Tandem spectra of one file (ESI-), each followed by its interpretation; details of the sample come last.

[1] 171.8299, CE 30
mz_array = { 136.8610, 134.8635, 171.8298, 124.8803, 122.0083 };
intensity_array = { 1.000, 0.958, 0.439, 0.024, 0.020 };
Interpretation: Likely inorganic or metal-containing ion. Elutes at 0.5 min.

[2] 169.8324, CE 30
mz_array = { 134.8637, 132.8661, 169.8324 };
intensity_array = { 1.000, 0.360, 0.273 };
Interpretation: Likely inorganic or metal-containing ion. This scan alone may not settle the call. Elutes at 0.5 min.

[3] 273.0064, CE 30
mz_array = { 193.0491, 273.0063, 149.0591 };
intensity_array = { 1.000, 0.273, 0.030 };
ann = ["C10H9O4-", "C10H9O7S- precursor", ""]
Interpretation: Ion C10H9O7S-, likely [M-H]- of C10H10O7S; structure open. Elutes at 0.9 min.

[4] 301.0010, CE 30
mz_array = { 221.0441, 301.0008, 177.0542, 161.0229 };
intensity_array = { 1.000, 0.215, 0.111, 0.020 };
ann = ["C11H9O5-", "C11H9O8S- precursor", "C10H9O3-", ""]
Interpretation: Ion C11H9O8S-, likely [M-H]- of C11H10O8S; structure open. Elutes at 0.9 min.

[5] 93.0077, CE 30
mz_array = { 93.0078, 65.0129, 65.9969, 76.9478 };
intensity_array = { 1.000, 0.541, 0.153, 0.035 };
ann = ["C4HN2O- precursor", "C3HN2-", "C3NO-", ""]
Interpretation: Ion C4HN2O-, likely [M-H]- of C4H2N2O; structure open. Elutes at 1.0 min.

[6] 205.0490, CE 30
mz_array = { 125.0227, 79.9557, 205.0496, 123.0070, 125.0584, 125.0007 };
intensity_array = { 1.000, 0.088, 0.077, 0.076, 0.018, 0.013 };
ann = ["C6H5O3-", "", "C11H9O4- precursor", "", "", ""]
Interpretation: Ion C11H9O4-, likely [M-H]- of C11H10O4; structure open. The spectrum may be mixed. Elutes at 1.0 min.

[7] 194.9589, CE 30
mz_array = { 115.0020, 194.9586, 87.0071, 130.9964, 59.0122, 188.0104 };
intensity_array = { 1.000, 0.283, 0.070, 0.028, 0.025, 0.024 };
ann = ["C4H3O4-", "C4H3O7S- precursor", "C3H3O3-", "", "", ""]
Interpretation: Tentative composition C4H3O7S-. Elutes at 1.0 min.

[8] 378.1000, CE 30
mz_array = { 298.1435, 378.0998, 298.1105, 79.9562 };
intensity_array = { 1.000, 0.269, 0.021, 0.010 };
ann = ["C18H20NO3-", "C18H20NO6S- precursor", "", ""]
Interpretation: Tentative composition C18H20NO6S-. This scan alone may not settle the call. Elutes at 1.0 min.

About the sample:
Organism or sample type: Homo sapiens
Mass spectrometer: Thermo Q Exactive Plus Orbitrap
Preparation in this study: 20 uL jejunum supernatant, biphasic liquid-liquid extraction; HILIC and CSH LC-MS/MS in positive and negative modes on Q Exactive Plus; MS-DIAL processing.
Run details: time: time point 14; method: HILIC, negative mode; material: jejunum lumen supernatant; factor: Time point 14
Data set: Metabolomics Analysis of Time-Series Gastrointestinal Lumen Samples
